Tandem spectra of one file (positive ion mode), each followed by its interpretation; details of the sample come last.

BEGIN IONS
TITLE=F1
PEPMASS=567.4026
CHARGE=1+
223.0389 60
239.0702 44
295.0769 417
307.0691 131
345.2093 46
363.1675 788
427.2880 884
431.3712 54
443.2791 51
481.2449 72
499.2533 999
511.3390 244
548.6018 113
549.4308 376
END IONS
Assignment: Best ion formula, uncertain: C36H55O5+. Some main peaks are unassigned, so the spectrum may be mixed. Observed at 774 s.

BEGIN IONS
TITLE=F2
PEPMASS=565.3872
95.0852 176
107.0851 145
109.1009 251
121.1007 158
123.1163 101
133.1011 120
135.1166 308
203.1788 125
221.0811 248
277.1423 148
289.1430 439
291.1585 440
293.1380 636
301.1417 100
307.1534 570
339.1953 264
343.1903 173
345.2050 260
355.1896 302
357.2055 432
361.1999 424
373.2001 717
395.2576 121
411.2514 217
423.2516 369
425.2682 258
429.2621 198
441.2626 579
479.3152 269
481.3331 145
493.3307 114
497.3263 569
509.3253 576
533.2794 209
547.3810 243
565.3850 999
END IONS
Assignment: Likely formula C36H52O5 ([M+H]+, ion C36H53O5+). Class: Prenol lipids. (p = 0.77). Observed at 785 s.
Peaks:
  565.3850 = precursor
  509.3253 = C32H45O5+
  497.3263 = C31H45O5+
  493.3307 = C32H45O4+
  479.3152 = C31H43O4+
  441.2626 = C27H37O5+
  429.2621 = C26H37O5+
  425.2682 = C27H37O4+
  423.2516 = C27H35O4+
  411.2514 = C26H35O4+
  395.2576 = C26H35O3+
  373.2001 = C22H29O5+
  361.1999 = C21H29O5+
  357.2055 = C22H29O4+
  355.1896 = C22H27O4+
  345.2050 = C21H29O4+
  343.1903 = C21H27O4+
  339.1953 = C22H27O3+
  307.1534 = C17H23O5+
  301.1417 = C18H21O4+
  293.1380 = C16H21O5+
  291.1585 = C17H23O4+
  289.1430 = C17H21O4+
  277.1423 = C16H21O4+
  221.0811 = C12H13O4+
  203.1788 = C15H23+
  135.1166 = C10H15+
  133.1011 = C10H13+
  123.1163 = C9H15+
  121.1007 = C9H13+
  109.1009 = C8H13+
  107.0851 = C8H11+
  95.0852 = C7H11+
Chance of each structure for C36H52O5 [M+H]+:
  CCC(C)C(=O)C12C(=O)C3=C(OC(C)(C)C4OC34)C(CC=C(C)C)(CC(CC=C(C)C)C1(C)CCC=C(C)C)C2=O (in silico): 0.10
  CCC(C)C(=O)C12C(=O)C3(CC=C(C)CCC=C(C)C)CC(C(C4OC4(C)C)C(CC=C(C)C)(C3=O)C1=O)C2(C)C: 0.04
  other: 0.86

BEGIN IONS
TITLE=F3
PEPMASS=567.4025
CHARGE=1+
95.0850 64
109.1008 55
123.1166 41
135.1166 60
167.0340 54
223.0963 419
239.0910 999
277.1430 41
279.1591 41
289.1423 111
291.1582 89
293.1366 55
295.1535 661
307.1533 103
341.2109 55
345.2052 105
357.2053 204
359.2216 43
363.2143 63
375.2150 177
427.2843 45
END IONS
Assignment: Tentatively Furoadhyperforin B, CCC(C)C(=O)C12C(=O)C3=C(OC(C(C)(C)O)C3)C(CC=C(C)C)(CC(CC=C(C)C)C1(C)CCC=C(C)C)C2=O or a related isomer (C36H54O5, [M+H]+). Class: Prenol lipids. (p = 0.52). Observed at 784 s.
Peaks:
  427.2843 = C27H39O4+
  375.2150 = C22H31O5+
  363.2143 = C21H31O5+
  359.2216 = C22H31O4+
  357.2053 = C22H29O4+
  345.2052 = C21H29O4+
  341.2109 = C22H29O3+
  307.1533 = C17H23O5+
  295.1535 = C16H23O5+
  293.1366 = C16H21O5+
  291.1582 = C17H23O4+
  289.1423 = C17H21O4+
  279.1591 = C16H23O4+
  277.1430 = C16H21O4+
  239.0910 = C12H15O5+
  223.0963 = C12H15O4+
  167.0340 = C8H7O4+
  135.1166 = C10H15+
  123.1166 = C9H15+
  109.1008 = C8H13+
  95.0850 = C7H11+

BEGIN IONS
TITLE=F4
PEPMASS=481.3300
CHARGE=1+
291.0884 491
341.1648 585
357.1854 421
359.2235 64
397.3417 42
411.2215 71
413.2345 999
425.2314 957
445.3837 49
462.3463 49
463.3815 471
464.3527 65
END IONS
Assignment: Best ion formula, uncertain: C31H45O4+. This scan alone may not settle the call. Some main peaks are unassigned, so the spectrum may be mixed. Observed at 782 s.

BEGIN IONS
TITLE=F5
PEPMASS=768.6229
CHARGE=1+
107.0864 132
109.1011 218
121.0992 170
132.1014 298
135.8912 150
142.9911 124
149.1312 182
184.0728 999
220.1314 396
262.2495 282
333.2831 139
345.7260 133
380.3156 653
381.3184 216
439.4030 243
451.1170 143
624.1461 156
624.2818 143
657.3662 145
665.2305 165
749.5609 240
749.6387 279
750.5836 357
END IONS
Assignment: Tentatively the lipid PE O-40:2 (C45H88NO7P, [M+H-H2O]+). (p = 0.55). Observed at 774 s.
Peaks:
  380.3156 = C23H42NO3+
  220.1314 = C13H18NO2+
  184.0728 = C5H15NO4P+
  149.1312 = C11H17+
  132.1014 = C6H14NO2+
  109.1011 = C8H13+

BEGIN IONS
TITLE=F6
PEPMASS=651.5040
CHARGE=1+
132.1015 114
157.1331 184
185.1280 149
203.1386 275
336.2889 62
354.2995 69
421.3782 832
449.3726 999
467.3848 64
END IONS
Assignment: Small ions: 157.1331 C8H17N2O+, 132.1015 C6H14NO2+. Observed at 781 s.

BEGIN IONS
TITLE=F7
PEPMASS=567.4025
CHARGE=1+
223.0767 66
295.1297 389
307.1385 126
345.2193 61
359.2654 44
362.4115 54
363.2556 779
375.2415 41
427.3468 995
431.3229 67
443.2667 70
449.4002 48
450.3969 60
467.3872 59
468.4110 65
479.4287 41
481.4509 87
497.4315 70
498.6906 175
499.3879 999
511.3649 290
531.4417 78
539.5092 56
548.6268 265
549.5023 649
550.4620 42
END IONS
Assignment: The ion is C36H55O5+. This scan alone may not settle the call. Some main peaks are unassigned, so the spectrum may be mixed. Observed at 784 s.

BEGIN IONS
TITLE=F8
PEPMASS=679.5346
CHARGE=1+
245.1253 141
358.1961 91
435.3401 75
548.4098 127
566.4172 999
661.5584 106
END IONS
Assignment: Candidate ion formulas, none certain: C36H76N2O7P+, score 0.11. Observed at 780 s.

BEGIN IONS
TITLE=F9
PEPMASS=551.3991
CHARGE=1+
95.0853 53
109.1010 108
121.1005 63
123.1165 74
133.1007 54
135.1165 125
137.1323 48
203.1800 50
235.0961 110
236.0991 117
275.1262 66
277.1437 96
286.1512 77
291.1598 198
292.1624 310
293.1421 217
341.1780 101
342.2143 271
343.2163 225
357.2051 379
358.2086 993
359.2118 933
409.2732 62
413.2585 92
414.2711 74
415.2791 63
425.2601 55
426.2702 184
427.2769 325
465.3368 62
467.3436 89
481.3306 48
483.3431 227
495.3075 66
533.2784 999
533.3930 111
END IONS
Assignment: Best ion formula, uncertain: C36H53O4+. The selected precursor is its M+2 isotope peak. Observed at 782 s.

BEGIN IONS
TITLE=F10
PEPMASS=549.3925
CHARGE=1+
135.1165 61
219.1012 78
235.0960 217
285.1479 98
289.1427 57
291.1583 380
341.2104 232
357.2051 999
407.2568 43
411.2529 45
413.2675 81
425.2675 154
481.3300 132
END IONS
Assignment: Best ion formula, uncertain: C36H53O4+. (p = 0.79). Observed at 777 s.
Peaks:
  481.3300 = C31H45O4+
  425.2675 = C27H37O4+
  413.2675 = C26H37O4+
  411.2529 = C26H35O4+
  407.2568 = C27H35O3+
  357.2051 = C22H29O4+
  341.2104 = C22H29O3+
  291.1583 = C17H23O4+
  289.1427 = C17H21O4+
  285.1479 = C18H21O3+
  235.0960 = C13H15O4+
  219.1012 = C13H15O3+
  135.1165 = C10H15+

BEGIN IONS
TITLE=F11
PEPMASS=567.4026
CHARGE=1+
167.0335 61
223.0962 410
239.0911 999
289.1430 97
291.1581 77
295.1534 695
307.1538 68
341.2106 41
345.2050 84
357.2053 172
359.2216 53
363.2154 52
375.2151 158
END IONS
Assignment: Tentatively Furoadhyperforin B, CCC(C)C(=O)C12C(=O)C3=C(OC(C(C)(C)O)C3)C(CC=C(C)C)(CC(CC=C(C)C)C1(C)CCC=C(C)C)C2=O or a related isomer (C36H54O5, [M+H]+). Class: Prenol lipids. (p = 0.52). Observed at 773 s.
Peaks:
  375.2151 = C22H31O5+
  363.2154 = C21H31O5+
  359.2216 = C22H31O4+
  357.2053 = C22H29O4+
  345.2050 = C21H29O4+
  341.2106 = C22H29O3+
  307.1538 = C17H23O5+
  295.1534 = C16H23O5+
  291.1581 = C17H23O4+
  289.1430 = C17H21O4+
  239.0911 = C12H15O5+
  223.0962 = C12H15O4+
  167.0335 = C8H7O4+

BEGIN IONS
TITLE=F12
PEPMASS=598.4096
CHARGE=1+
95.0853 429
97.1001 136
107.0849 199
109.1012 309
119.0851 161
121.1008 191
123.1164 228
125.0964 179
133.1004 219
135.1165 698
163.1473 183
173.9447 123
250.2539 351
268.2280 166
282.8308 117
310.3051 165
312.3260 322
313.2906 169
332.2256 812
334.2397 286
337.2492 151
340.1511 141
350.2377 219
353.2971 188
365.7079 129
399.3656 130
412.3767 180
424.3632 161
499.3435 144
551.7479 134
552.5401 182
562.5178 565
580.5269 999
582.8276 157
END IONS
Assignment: Small ions: 163.1473 C12H19+, 135.1165 C10H15+, 133.1004 C10H13+, 125.0964 C8H13O+, 123.1164 C9H15+, 121.1008 C9H13+, 119.0851 C9H11+, 109.1012 C8H13+, 107.0849 C8H11+, 97.1001 C7H13+, 95.0853 C7H11+. Observed at 778 s.

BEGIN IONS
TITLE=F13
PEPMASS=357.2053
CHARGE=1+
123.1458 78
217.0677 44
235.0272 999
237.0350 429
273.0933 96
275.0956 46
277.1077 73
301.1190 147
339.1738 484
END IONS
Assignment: The ion is C22H29O4+. This scan alone may not settle the call. Some main peaks are unassigned, so the spectrum may be mixed. Observed at 776 s.

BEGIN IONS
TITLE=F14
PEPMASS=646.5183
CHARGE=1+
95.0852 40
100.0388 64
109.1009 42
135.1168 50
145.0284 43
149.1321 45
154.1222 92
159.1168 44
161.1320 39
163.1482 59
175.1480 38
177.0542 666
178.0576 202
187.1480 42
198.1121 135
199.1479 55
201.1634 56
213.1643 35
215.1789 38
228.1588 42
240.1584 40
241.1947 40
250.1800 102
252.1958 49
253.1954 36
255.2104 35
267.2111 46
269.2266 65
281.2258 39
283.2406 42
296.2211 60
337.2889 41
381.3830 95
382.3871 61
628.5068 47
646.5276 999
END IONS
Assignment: Small ions: 163.1482 C12H19+, 161.1320 C12H17+, 159.1168 C12H15+, 154.1222 C9H16NO+, 149.1321 C11H17+, 135.1168 C10H15+, 109.1009 C8H13+, 100.0388 C4H6NO2+, 95.0852 C7H11+. Observed at 775 s.

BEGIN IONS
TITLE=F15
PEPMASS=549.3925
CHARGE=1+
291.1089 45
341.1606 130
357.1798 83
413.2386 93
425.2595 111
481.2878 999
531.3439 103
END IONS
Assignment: Best ion formula, uncertain: C36H53O4+. This scan alone may not settle the call. Some main peaks are unassigned, so the spectrum may be mixed. Observed at 777 s.

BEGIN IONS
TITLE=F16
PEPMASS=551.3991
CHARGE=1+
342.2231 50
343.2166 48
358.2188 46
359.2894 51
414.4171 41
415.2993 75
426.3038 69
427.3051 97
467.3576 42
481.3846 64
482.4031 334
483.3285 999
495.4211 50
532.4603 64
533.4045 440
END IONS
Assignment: Best ion formula, uncertain: C36H53O4+. The selected precursor is its M+2 isotope peak. Observed at 782 s.

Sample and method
Source given for the study: soil microbial community
Instrument: LTQ Orbitrap Velos Pro
Run details: material: arid grassland soil; time: 90 min after wet-up; treatment: rewetting with water to 19% gravimetric water; method: LC-MS/MS positive mode, reversed-phase lipidomics
Project: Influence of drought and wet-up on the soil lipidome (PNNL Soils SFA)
Tags: soil lipidomics, drought, wet-up
MassIVE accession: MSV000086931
